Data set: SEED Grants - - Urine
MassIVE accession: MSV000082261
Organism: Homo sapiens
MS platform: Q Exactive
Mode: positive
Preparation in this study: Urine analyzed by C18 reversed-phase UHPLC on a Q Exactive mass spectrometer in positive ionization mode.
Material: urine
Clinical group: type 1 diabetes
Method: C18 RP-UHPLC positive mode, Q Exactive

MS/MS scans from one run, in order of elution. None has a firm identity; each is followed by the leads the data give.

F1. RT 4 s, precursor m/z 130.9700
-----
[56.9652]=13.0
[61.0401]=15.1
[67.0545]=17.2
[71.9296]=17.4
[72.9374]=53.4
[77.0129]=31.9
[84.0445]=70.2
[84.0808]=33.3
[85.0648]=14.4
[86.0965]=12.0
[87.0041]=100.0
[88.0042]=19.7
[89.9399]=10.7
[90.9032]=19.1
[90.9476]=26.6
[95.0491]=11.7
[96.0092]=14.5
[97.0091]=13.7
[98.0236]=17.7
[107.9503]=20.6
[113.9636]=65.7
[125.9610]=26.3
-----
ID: No annotation.

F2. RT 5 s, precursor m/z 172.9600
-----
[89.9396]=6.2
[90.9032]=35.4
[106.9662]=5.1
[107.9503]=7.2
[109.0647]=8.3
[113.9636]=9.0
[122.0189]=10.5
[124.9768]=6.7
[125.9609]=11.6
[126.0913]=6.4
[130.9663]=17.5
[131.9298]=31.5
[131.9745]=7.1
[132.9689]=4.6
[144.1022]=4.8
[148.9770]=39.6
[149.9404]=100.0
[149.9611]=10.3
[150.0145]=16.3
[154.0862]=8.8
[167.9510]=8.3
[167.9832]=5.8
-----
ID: Likely inorganic or metal-containing ion. Confidence 0.80.

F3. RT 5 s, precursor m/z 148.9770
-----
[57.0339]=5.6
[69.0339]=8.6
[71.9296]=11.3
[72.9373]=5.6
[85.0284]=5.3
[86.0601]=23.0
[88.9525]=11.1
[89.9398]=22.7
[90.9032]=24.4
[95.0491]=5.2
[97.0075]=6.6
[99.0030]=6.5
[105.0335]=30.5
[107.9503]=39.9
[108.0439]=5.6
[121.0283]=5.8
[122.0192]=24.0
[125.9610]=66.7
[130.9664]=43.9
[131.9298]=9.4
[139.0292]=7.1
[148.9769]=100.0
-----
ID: Reads as iron adduct ion (FeC2H7NO3+). Confidence 0.97.

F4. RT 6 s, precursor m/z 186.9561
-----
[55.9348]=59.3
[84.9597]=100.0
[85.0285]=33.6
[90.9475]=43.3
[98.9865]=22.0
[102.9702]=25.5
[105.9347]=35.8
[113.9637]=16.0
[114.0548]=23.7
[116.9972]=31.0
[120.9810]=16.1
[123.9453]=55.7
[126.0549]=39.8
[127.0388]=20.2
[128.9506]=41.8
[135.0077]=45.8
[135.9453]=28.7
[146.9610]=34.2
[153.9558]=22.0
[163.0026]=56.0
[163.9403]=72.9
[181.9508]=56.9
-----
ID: Likely inorganic or metal-containing ion. Confidence 0.80.

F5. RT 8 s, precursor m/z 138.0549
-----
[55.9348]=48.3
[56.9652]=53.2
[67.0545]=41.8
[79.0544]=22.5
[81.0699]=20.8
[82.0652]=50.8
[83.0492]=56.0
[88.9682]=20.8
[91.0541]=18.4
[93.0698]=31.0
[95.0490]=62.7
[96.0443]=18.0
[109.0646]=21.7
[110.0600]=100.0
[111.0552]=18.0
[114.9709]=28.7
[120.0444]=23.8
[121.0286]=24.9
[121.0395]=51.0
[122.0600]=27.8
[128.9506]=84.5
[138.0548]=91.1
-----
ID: Tentative composition C7H8NO2+.

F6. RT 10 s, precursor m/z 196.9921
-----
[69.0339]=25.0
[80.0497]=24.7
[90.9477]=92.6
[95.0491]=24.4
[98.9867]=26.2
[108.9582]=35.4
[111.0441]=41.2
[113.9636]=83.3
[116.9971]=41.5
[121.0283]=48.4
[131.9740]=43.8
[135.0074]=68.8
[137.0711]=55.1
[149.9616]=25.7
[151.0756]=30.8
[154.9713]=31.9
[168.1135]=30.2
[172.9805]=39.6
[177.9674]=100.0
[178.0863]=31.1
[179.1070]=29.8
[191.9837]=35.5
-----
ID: Unknown.

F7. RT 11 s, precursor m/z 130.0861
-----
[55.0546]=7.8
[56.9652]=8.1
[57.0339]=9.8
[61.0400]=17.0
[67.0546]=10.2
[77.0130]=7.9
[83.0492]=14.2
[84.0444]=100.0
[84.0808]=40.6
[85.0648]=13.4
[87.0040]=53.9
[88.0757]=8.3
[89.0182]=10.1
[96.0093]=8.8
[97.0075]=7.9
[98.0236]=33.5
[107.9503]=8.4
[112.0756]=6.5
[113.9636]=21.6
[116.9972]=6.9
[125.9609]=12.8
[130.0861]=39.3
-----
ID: Ion C6H12NO2+, likely [M+H]+ of C6H11NO2; structure open. Confidence 0.80.
Peak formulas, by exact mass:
130.0861 C6H12NO2+ (precursor)
112.0756 C6H10NO+ (H2O lost)
88.0757 C4H10NO+ (C2H2O lost)
85.0648 C5H9O+ (CH3NO lost)
84.0808 C5H10N+ (CH2O2 lost)
84.0444 C4H6NO+ (C2H6O lost)
83.0492 C5H7O+ (CH5NO lost)
67.0546 C5H7+ (CH5NO2 lost)
57.0339 C3H5O+ (C3H7NO lost)
55.0546 C4H7+ (C2H5NO2 lost)

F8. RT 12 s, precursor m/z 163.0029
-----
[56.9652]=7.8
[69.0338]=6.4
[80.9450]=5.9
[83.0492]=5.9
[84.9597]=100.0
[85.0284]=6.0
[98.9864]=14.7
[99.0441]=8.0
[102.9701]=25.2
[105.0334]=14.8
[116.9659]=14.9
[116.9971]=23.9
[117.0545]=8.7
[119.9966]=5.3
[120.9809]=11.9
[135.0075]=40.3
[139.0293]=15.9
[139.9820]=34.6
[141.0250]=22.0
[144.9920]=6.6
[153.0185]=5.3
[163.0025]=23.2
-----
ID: Reads as calcium adduct ion (CaC3H6N3ONa+). Confidence 0.55.

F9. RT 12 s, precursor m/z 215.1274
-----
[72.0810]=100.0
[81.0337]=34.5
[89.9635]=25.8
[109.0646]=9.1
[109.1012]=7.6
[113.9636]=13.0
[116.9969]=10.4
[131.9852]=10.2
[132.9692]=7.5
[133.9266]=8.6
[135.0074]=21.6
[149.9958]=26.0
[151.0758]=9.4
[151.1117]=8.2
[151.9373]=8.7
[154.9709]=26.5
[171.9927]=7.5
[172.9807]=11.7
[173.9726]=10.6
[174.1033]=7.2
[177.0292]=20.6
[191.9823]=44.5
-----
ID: Tentative composition C11H19O4+. This spectrum alone may not be enough to confirm it. Much of the strong signal is not assigned to this ion.

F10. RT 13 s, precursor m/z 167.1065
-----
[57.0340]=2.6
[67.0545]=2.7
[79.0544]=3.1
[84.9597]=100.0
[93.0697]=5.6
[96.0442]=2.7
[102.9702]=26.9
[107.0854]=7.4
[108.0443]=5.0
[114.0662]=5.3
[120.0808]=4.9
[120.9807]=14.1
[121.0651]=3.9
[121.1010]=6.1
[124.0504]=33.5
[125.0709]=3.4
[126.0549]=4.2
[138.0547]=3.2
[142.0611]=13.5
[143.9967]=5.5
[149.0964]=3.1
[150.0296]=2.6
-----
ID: Tentative composition C10H15O2+. This spectrum alone may not be enough to confirm it.

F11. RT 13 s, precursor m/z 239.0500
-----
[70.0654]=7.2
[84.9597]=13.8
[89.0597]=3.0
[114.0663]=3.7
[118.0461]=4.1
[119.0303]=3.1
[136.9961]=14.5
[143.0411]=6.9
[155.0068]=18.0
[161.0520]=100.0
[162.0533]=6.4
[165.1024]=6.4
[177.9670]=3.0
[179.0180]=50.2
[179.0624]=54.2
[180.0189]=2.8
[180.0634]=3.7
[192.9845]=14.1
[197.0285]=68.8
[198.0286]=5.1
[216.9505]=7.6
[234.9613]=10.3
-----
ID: Small ions: 70.0654 C4H8N+.

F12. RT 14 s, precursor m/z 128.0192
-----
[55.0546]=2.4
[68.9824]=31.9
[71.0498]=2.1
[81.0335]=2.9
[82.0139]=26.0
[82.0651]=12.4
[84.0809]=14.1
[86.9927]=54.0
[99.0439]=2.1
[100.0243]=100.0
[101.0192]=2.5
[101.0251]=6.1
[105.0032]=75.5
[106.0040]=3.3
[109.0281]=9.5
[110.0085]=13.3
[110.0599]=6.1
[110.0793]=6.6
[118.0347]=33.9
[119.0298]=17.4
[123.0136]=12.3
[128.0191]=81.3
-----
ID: Reads as magnesium adduct ion (MgC3H6NO3+). Confidence 0.73.

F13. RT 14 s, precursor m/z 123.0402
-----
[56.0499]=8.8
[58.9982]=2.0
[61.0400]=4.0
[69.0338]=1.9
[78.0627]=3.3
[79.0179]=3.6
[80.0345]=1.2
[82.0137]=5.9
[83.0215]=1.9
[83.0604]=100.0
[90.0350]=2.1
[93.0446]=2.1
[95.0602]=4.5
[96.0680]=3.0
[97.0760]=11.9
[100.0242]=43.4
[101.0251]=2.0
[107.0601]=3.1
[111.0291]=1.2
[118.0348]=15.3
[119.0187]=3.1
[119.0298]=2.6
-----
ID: Reads as magnesium adduct ion (MgC4H7N2O+). A better scan would help confirm this. Confidence 0.87.

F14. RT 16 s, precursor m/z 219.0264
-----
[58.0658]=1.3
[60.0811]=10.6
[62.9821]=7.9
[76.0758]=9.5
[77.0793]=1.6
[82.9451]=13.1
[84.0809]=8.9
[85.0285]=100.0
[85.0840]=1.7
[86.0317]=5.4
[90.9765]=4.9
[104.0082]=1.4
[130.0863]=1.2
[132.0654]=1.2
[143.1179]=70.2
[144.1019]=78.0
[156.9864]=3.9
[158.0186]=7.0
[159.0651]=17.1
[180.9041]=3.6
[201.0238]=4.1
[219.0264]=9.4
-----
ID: Small ions: 85.0285 C4H5O2+.

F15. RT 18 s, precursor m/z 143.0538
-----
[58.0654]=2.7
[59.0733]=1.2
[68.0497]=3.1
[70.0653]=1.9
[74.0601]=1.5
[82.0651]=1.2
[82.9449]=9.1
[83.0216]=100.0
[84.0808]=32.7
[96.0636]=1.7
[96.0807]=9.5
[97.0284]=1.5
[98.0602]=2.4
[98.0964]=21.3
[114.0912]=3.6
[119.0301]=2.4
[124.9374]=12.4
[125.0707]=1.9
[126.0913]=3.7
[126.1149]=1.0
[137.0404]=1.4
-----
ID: No annotation.

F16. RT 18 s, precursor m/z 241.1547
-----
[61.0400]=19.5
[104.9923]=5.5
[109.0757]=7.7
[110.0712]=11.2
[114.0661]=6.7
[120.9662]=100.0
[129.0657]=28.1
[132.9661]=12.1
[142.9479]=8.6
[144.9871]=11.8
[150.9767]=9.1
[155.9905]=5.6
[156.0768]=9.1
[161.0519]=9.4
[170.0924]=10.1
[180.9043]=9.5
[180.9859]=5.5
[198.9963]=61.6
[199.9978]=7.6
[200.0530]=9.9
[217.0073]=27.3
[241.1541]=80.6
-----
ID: Tentative composition C12H21N2O3+. This spectrum alone may not be enough to confirm it. Much of the strong signal is not assigned to this ion.

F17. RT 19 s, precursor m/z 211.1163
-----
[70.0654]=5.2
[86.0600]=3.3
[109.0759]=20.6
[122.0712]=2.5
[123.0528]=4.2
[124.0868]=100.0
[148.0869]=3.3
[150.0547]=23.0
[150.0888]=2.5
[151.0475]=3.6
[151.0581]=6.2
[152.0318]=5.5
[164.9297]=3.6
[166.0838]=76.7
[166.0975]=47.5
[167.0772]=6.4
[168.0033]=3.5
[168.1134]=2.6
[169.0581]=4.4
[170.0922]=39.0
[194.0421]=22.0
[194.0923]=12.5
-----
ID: Tentative composition C7H16N4NaO2+.

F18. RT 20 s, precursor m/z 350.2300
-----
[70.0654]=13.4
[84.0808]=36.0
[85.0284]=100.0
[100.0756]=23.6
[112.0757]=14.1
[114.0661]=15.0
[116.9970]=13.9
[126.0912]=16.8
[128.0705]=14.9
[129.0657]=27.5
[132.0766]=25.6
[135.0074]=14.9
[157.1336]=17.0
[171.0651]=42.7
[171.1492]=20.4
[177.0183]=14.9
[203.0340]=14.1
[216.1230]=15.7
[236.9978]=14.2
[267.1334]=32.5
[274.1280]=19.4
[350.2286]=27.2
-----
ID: Small ions: 171.1492 C9H19N2O+, 157.1336 C8H17N2O+, 129.0657 C5H9N2O2+, 128.0705 C6H10NO2+, 126.0912 C7H12NO+, 114.0661 C4H8N3O+, 112.0757 C6H10NO+, 100.0756 C5H10NO+, 85.0284 C4H5O2+, 84.0808 C5H10N+, 70.0654 C4H8N+.

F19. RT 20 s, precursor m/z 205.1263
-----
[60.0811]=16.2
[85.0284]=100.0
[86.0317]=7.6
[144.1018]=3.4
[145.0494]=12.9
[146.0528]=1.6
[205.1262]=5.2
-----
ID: Composition C9H18NO4+; not identified further. Class: Carboxylic acids and derivatives. What was isolated is the M+1 isotope of that ion. Confidence 0.98.

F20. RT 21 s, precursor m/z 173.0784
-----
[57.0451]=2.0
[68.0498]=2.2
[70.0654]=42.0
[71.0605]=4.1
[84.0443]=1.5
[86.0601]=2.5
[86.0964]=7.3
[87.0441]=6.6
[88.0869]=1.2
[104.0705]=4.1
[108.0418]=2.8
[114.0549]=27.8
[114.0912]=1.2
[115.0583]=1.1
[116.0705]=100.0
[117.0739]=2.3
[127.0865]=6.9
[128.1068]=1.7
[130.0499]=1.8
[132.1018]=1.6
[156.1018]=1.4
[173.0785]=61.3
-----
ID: Likely inorganic or metal-containing ion. A better scan would help confirm this. Confidence 0.78.

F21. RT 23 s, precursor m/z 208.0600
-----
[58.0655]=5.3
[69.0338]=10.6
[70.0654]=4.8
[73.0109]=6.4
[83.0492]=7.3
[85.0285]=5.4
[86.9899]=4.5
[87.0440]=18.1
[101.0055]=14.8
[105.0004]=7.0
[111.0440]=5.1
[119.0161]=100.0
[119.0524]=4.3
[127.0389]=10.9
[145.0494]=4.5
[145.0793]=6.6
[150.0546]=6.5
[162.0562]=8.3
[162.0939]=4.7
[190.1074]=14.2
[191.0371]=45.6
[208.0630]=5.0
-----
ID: Tentative composition C10H10NO4+. This spectrum alone may not be enough to confirm it. Much of the strong signal is not assigned to this ion.

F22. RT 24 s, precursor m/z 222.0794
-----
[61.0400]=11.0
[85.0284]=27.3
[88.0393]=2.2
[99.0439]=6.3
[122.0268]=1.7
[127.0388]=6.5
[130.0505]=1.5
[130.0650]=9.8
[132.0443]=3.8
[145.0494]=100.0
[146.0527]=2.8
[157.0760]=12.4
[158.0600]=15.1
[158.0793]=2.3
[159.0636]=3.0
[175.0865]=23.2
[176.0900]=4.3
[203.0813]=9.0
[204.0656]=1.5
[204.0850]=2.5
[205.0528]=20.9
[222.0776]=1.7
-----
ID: Tentative composition C8H16NO4S+. This spectrum alone may not be enough to confirm it. Confidence 0.82.
Peak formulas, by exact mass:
222.0776 C8H16NO4S+ (precursor)
205.0528 C8H13O4S+ (NH3 lost)
145.0494 C6H9O4+ (C2H7NS lost)
127.0388 C6H7O3+ (C2H9NOS lost)
99.0439 C5H7O2+ (C3H9NO2S lost)
85.0284 C4H5O2+ (C4H11NO2S lost)
